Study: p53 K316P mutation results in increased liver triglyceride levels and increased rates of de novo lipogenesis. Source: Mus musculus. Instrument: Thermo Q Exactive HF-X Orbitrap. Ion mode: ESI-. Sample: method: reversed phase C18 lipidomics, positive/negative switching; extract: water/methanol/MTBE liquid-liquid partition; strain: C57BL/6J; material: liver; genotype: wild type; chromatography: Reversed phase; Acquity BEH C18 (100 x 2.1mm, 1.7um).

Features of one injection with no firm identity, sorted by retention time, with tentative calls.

{"id": "S1", "precursorMz": 938.6877, "chargeState": "1-", "rtSec": 734, "peaks": [[78.9584,10,"O3P-"],[173.0880,9],[210.9163,10],[270.9030,9],[303.2327,100,"C20H31O2-"],[367.3584,60,"C24H47O2-"],[456.1209,11],[534.6100,10],[578.8880,9]]}
Tentatively the lipid PC 44:4 (C52H96NO8P, [M+HCOO]-).

{"id": "S2", "precursorMz": 826.5967, "chargeState": "1-", "rtSec": 735, "peaks": [[78.9578,14],[132.8507,10],[181.8673,11],[217.2778,23],[303.2314,16],[309.2800,100,"C20H37O2-"],[515.6286,9],[657.9901,9],[755.8412,10],[806.2945,11]]}
Probably PC 38:3;O, C46H86NO9P, as [M-H]-.

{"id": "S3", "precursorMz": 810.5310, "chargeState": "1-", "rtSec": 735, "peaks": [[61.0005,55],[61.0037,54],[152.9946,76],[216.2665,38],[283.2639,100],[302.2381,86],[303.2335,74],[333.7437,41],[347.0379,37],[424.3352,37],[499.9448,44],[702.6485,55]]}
Tentative composition C44H77NO10P-.

{"id": "S4", "precursorMz": 732.5930, "chargeState": "1-", "rtSec": 736, "peaks": [[61.0053,16],[61.0082,17],[63.0572,10],[78.9575,9],[223.0466,9],[255.2330,100,"C16H31O2-"],[283.2641,54,"C18H35O2-"],[331.3199,10]]}
Likely formula C41H84NO7P ([M-H]-, ion C41H83NO7P-).

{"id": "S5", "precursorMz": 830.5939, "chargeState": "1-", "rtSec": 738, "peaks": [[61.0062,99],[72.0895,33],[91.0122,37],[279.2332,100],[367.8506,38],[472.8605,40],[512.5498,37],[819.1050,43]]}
Probably PC 36:2, C44H84NO8P, as [M+HCOO]-. Much of the strong signal is not assigned to this ion.

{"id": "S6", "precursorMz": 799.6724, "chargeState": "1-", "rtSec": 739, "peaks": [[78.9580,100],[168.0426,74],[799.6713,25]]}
Tentative composition C46H92N2O6P-.

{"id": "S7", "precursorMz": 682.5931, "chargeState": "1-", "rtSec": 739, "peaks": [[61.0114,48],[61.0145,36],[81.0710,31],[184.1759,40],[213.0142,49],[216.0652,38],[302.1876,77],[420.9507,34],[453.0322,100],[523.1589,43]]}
The ion is C42H81ClNO3-. Another ion of the same compound would help confirm this. Much of the strong signal is not assigned to this ion.

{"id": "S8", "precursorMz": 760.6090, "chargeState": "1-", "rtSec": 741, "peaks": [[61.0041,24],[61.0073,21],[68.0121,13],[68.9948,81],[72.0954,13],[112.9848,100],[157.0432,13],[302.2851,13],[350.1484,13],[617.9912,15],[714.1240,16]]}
Tentative composition C44H83NNaO7-. Another ion of the same compound would help confirm this.

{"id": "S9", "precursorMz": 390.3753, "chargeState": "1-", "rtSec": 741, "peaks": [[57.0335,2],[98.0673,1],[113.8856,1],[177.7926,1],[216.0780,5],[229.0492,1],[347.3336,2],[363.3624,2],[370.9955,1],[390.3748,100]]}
Tentative composition C26H48NO-. This scan alone may not settle the call.

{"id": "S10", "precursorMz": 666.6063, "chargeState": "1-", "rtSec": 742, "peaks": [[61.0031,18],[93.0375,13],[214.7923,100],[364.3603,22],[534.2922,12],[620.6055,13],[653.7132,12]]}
Tentative composition C41H80NO5-. This scan alone may not settle the call. Much of the strong signal is not assigned to this ion.

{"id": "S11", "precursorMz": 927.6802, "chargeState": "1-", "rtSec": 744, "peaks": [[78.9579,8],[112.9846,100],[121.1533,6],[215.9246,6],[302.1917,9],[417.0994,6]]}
The ion is C49H97N2NaO10P-. Another ion of the same compound would help confirm this.

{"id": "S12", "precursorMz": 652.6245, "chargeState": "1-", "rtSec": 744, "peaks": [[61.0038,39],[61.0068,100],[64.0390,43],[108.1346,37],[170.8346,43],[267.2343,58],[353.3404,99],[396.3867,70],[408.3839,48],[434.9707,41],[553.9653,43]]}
Tentative composition C41H82NO4-.

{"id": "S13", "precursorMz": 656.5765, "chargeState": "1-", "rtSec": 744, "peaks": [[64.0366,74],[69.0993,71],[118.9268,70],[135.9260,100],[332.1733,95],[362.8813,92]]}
The ion is C40H79ClNO3-. Another ion of the same compound would help confirm this. Much of the strong signal is not assigned to this ion.

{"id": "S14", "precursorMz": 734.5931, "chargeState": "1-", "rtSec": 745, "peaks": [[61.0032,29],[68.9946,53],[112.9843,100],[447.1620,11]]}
Tentative composition C42H81NNaO7-. Another ion of the same compound would help confirm this.

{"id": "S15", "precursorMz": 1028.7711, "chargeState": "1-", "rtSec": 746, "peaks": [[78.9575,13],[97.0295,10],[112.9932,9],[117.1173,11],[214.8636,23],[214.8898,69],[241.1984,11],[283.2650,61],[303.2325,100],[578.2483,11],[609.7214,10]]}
The ion is C61H107NO9P-. This scan alone may not settle the call.
